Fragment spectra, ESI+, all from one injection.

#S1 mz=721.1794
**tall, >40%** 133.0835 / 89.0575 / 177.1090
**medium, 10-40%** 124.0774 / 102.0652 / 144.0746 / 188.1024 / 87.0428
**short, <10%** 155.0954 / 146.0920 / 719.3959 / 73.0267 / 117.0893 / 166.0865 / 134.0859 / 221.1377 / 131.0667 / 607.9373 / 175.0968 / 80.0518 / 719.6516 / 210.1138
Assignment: Low-mass fragments fit 87.0428 C4H7O2+, 73.0267 C3H5O2+. Formula: undetermined. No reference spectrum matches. tR 4.8 min.

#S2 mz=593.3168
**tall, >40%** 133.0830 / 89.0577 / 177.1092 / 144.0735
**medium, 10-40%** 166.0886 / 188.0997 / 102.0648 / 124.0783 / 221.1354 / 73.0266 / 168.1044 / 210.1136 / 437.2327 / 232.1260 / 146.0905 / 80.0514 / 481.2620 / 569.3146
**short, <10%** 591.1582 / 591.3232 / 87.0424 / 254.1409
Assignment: Low-mass fragments fit 102.0648 C3H8N3O+, 87.0424 C4H7O2+, 80.0514 C5H6N+. Formula: undetermined. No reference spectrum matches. tR 4.9 min.

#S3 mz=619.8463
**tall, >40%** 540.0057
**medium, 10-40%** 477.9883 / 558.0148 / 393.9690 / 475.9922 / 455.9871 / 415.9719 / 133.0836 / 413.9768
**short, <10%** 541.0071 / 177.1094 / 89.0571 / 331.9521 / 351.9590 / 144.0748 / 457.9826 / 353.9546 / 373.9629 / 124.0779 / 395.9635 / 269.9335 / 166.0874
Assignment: Likely inorganic or metal-containing ion. tR 4.9 min.

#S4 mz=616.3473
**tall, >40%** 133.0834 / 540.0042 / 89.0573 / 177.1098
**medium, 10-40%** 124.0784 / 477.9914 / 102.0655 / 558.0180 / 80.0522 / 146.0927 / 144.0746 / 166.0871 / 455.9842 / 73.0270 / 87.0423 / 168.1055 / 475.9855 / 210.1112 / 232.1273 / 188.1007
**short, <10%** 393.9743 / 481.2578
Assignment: Low-mass fragments fit 87.0423 C4H7O2+, 73.0270 C3H5O2+. Formula: undetermined. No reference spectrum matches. tR 4.9 min.

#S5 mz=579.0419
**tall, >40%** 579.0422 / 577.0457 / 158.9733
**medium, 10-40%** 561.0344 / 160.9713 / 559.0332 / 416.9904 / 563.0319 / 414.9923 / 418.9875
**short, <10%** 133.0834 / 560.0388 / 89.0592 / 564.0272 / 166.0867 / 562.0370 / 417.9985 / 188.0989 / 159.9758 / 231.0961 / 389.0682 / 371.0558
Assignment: Precursor loses H2O to 561.0344, HF to 559.0332, C6H10O5 to 416.9904. Low-mass fragments fit 89.0592 C4H9O2+. Formula: undetermined. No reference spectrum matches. tR 5.1 min.

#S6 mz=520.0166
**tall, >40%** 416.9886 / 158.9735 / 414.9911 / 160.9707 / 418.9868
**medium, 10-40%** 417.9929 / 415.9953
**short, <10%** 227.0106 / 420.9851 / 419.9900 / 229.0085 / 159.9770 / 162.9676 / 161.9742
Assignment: Likely inorganic or metal-containing ion. tR 5.2 min.

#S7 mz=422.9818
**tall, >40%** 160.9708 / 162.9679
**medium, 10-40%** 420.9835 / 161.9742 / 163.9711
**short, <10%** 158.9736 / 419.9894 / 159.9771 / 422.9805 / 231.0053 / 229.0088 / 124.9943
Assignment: Likely inorganic or metal-containing ion. tR 5.5 min.

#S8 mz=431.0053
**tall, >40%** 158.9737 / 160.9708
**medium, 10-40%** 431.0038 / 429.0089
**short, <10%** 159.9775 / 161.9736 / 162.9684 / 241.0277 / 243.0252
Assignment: Likely inorganic or metal-containing ion. tR 5.7 min.

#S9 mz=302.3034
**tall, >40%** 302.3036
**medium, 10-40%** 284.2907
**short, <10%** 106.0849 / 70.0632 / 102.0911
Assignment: Best ion formula, uncertain: C18H40NO2+. tR 5.9 min.

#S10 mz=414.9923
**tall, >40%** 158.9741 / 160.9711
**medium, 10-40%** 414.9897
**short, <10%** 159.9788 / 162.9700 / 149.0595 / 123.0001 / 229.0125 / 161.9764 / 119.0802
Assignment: Ion formula C18H15Cl4N2O+; adduct and structure open. Some main peaks are unassigned, so the spectrum may be mixed. tR 6.1 min.

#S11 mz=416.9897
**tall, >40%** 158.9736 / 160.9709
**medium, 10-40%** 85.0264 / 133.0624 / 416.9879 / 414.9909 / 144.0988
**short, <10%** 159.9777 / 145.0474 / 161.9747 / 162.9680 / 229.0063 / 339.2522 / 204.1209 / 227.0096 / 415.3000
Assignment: Likely inorganic or metal-containing ion. tR 6.1 min.

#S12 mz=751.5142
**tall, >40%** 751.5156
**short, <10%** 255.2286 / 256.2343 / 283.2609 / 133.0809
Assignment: Best ion formula, uncertain: C37H76NaO13+. Another ion of the same compound would help confirm this. tR 7.4 min.

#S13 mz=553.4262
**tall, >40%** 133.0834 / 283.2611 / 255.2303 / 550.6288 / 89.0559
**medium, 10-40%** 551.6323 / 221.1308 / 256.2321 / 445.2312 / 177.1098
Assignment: Best ion formula, uncertain: C29H61O9+. A better scan would help confirm this. Some main peaks are unassigned, so the spectrum may be mixed. tR 7.5 min.

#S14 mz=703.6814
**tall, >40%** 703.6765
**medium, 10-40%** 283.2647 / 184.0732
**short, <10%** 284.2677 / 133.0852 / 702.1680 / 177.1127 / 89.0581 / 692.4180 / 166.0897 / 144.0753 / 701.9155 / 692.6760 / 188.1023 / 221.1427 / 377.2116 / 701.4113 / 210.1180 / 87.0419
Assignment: Low-mass fragments fit 144.0753 C5H10N3O2+, 89.0581 C4H9O2+. Formula: undetermined. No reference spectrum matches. tR 7.6 min.

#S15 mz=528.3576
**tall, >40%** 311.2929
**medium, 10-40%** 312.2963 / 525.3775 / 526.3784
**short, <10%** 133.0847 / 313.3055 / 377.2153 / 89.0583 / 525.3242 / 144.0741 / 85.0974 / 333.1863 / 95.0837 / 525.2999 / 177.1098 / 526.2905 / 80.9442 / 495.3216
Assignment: Best ion formula, uncertain: C25H54NO8S+. tR 8.8 min.
Peaks:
  m/z 311.2929 C20H39O2+
Chance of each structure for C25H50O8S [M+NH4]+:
  CCCCCCCCCCCCCCCCCC(=O)OCCOCC(O)COCCS(=O)(=O)O (in silico), p=0.15
  something else, p=0.85

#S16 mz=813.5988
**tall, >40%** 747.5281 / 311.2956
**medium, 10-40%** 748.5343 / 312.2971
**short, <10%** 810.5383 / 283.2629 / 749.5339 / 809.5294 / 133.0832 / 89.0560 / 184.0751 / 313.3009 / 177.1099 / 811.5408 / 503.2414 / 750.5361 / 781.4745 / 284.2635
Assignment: Ion C42H85O14+, likely [M+H]+ of C42H84O14; structure open. tR 8.9 min.
Peaks:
  m/z 283.2629 C18H35O2+
  m/z 311.2956 C20H39O2+
  m/z 747.5281 C40H75O12+ (loss of C2H10O2)
Chance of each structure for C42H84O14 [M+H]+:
  CCCCCCCCCCCCCCCCCC(=O)OCCOCCOCCOCCOCCOCCOCCOCCOCCOCCOCCOCCO, p=0.49
  something else, p=0.51

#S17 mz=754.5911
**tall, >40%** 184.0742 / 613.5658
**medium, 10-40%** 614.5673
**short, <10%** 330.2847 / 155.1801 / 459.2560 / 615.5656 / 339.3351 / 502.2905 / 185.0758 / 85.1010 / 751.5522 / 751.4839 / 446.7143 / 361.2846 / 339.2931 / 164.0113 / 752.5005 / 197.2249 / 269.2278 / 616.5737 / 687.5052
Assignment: Precursor loses C2H8NO4P to 613.5658. Low-mass fragments fit 155.1801 C11H23+. Formula: undetermined. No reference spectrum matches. tR 9.5 min.

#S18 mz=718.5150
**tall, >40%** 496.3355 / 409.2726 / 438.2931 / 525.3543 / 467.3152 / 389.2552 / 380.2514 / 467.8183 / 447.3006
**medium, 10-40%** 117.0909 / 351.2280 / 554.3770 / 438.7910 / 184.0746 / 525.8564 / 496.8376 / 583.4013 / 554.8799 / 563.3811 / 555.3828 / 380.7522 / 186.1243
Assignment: Candidate ion formulas, none certain: C38H72NO11+ (score 0.10, explains 79%). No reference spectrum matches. tR 9.8 min.

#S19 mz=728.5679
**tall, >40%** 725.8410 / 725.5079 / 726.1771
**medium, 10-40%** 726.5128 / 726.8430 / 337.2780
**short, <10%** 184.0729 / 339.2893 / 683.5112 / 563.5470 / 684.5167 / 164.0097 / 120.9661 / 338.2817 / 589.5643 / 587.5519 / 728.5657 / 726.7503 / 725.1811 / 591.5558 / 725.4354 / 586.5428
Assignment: Best ion formula, uncertain: C41H79NO7P+. A better scan would help confirm this. Some main peaks are unassigned, so the spectrum may be mixed. tR 9.8 min.

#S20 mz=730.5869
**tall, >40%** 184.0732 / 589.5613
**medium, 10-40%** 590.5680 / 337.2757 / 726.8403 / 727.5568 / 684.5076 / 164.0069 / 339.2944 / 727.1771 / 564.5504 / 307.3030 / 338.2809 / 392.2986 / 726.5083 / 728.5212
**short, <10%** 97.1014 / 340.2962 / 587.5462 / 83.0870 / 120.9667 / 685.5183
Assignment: Low-mass fragments fit 97.1014 C7H13+, 83.0870 C6H11+. Formula: undetermined. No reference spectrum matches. tR 9.9 min.

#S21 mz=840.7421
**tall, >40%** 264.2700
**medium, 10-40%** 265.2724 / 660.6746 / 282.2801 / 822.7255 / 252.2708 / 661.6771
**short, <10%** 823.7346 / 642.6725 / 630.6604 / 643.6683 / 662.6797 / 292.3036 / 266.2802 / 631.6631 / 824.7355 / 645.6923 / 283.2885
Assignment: Probably HexCer 44:1;O2, C50H97NO8, as [M+H]+. tR 10.1 min.
Peaks:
  m/z 252.2708 C17H34N+
  m/z 264.2700 C18H34N+
  m/z 282.2801 C18H36NO+
  m/z 822.7255 C50H96NO7+ (loss of H2O)

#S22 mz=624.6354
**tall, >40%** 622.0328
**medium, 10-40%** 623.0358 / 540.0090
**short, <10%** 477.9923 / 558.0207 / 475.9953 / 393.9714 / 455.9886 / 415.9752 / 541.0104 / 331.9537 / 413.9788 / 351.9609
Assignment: Best ion formula, uncertain: C40H82NO3+. Some main peaks are unassigned, so the spectrum may be mixed. tR 10.6 min.

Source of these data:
Source: Homo sapiens
MS platform: maXis
Material: vaginal swab
Clinical group: pregnant
Method: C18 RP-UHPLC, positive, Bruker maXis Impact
Treatment: after probiotic supplement
Study: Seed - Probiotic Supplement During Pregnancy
